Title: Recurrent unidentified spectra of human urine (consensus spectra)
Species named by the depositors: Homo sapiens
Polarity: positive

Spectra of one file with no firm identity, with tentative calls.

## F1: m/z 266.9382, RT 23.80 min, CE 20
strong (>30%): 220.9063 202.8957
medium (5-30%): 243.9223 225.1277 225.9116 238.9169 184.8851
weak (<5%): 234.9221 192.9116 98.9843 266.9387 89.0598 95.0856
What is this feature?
Likely inorganic or metal-containing ion.

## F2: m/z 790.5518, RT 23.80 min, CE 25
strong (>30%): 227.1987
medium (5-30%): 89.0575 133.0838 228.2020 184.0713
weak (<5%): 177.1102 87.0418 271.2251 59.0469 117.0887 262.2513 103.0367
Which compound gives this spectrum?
Ion formula probably C38H80NO15+. This scan alone may not settle the call.

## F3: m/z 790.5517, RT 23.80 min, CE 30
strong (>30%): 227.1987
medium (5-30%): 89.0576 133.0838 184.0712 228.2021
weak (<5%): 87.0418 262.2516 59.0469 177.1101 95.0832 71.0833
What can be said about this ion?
Ion formula probably C38H80NO15+. This scan alone may not settle the call.

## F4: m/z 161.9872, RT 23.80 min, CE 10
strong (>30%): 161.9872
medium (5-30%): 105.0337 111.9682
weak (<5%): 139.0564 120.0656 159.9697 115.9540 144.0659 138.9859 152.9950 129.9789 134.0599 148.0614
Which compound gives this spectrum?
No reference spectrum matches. No confident formula.

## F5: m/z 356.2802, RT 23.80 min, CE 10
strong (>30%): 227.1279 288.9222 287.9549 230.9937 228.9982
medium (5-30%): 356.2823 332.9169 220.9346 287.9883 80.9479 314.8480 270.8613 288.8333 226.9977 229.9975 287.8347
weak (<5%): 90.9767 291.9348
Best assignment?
Likely formula C20H34O4 ([M+NH4]+, ion C20H38NO4+). Some main peaks are unassigned, so the spectrum may be mixed.

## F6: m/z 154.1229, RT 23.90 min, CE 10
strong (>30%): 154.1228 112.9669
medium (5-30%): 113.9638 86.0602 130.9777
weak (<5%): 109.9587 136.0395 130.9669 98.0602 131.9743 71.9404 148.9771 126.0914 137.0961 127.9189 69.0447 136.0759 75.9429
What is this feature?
Ion formula probably C9H16NO+.

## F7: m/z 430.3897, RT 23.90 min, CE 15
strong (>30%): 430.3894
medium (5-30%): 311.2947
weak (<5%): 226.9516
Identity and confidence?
The ion is C25H52NO4+. This scan alone may not settle the call.
Annotated peaks: 430.3894 C25H52NO4+ (precursor) | 311.2947 C20H39O2+

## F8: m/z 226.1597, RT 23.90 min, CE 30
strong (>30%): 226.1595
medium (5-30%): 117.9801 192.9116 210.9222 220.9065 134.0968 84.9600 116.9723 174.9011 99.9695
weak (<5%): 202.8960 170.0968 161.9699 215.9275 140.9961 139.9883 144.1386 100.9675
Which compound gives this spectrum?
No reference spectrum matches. No confident formula. Precursor loses C4H8 to 170.0968. Low-mass fragments fit 170.0968 C12H12N+, 134.0968 C9H12N+.

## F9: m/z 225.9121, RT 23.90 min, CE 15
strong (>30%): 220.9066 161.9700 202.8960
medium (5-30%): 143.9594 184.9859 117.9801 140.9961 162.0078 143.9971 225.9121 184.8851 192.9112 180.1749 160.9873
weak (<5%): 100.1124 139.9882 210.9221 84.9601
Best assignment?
Likely inorganic or metal-containing ion.

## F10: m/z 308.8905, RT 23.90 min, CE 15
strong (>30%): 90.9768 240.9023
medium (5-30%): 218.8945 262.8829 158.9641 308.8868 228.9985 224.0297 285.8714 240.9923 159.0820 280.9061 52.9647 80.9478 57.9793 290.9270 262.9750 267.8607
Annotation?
Likely inorganic or metal-containing ion.

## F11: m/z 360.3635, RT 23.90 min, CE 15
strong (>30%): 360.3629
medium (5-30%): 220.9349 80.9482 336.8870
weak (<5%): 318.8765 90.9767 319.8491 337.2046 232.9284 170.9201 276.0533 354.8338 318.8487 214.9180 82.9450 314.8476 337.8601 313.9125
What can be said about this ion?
The ion is C25H46N+. This scan alone may not settle the call.

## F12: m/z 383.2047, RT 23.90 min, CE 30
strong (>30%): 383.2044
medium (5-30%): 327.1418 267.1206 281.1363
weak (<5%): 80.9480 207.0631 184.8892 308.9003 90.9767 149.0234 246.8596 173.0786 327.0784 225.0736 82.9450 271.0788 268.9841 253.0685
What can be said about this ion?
Likely Tributyl citrate, CCCCOC(=O)CC(O)(CC(=O)OCCCC)C(=O)OCCCC (C18H32O7, [M+Na]+).
Annotated peaks: 383.2044 C18H32NaO7+ (precursor) | 327.1418 C14H24NaO7+ | 281.1363 C13H22NaO5+ | 267.1206 C12H20NaO5+ | 207.0631 C9H12NaO4+ | 149.0234 C8H5O3+
Structure candidates for C18H32O7 [M+Na]+, most likely first: Tributyl citrate, CCCCOC(=O)CC(O)(CC(=O)OCCCC)C(=O)OCCCC, p=86% | tris(2-methylpropyl) 2-hydroxypropane-1,2,3-tricarboxylate, CC(C)COC(=O)CC(O)(CC(=O)OCC(C)C)C(=O)OCC(C)C, p=6% | not listed, p=8%

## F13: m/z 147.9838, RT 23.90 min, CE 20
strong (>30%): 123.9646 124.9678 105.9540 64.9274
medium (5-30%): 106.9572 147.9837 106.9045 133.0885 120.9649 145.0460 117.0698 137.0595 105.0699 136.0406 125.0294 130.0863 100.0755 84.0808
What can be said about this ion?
Likely inorganic or metal-containing ion.

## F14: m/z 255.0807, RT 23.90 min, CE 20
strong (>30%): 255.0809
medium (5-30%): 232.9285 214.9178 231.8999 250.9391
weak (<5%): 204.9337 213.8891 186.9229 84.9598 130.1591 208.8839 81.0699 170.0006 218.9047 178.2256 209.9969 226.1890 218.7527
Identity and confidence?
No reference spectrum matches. No confident formula. Low-mass fragments fit 81.0699 C6H9+.

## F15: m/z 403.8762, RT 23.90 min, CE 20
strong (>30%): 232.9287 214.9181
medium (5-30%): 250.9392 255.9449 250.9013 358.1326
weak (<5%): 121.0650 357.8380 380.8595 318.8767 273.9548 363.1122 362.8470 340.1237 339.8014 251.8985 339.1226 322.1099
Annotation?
Likely inorganic or metal-containing ion.

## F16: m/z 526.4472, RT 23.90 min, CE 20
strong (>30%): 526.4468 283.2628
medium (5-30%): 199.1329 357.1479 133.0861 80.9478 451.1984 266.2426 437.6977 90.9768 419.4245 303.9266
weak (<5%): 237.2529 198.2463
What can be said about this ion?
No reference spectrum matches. Ranked ion formulas (unconfirmed): C31H60NO5+, score 0.73. Assuming C31H60NO5+: fragment formulas: 419.4245 C29H55O+, 283.2628 C18H35O2+, 199.1329 C11H19O3+.

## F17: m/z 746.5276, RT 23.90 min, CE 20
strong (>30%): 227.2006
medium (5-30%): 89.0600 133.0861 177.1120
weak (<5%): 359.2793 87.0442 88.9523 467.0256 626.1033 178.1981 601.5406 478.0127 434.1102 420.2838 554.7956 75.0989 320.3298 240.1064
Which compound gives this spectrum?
[M+NH4]+ of C36H72O14; a weak lead is CCCCCCCCCCCC(=O)OCCOCCOCCOCCOCCOCCOCCOCCOCCOCCOCCOCCO or something close to it.
Annotated peaks: 227.2006 C14H27O2+ | 177.1120 C8H17O4+ | 133.0861 C6H13O3+ | 89.0600 C4H9O2+
Structure candidates for C36H72O14 [M+NH4]+, most likely first: CCCCCCCCCCCC(=O)OCCOCCOCCOCCOCCOCCOCCOCCOCCOCCOCCOCCO, p=55% | not listed, p=45%

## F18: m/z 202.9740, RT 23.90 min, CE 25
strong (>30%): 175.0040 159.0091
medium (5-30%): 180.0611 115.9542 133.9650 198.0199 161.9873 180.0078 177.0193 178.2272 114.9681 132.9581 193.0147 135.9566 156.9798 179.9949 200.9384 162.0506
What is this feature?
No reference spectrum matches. No confident formula.

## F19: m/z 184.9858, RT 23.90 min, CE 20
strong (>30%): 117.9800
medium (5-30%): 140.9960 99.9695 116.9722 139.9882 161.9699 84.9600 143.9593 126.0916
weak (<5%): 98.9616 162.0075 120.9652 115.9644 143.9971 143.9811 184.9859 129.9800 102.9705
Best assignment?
Likely inorganic or metal-containing ion.

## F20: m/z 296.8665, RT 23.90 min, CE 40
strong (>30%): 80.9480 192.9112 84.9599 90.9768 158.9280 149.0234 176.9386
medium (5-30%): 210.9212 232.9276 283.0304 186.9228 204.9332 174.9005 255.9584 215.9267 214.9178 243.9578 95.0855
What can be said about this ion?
Likely inorganic or metal-containing ion.

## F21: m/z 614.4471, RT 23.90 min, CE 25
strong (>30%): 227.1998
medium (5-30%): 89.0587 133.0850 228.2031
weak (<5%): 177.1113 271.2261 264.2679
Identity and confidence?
The ion is C30H64NO11+.

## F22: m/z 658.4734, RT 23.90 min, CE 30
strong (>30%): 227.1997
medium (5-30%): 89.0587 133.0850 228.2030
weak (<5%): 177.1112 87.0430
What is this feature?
The ion is C32H68NO12+. This scan alone may not settle the call.

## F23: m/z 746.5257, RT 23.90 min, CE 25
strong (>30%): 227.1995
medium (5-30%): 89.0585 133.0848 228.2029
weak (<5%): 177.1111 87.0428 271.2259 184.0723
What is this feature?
The ion is C36H76NO14+. This scan alone may not settle the call.

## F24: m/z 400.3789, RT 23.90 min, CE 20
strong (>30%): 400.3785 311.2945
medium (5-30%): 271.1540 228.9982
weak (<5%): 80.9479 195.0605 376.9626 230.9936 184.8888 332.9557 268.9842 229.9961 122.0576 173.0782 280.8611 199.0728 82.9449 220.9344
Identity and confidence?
The ion is C24H50NO3+. This scan alone may not settle the call.
Annotated peaks: 400.3785 C24H50NO3+ (precursor) | 311.2945 C20H39O2+

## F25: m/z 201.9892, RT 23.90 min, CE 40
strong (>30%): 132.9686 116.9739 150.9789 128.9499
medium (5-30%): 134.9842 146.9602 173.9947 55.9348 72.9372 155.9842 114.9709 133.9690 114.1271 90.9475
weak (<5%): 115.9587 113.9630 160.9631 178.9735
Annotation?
Likely inorganic or metal-containing ion.
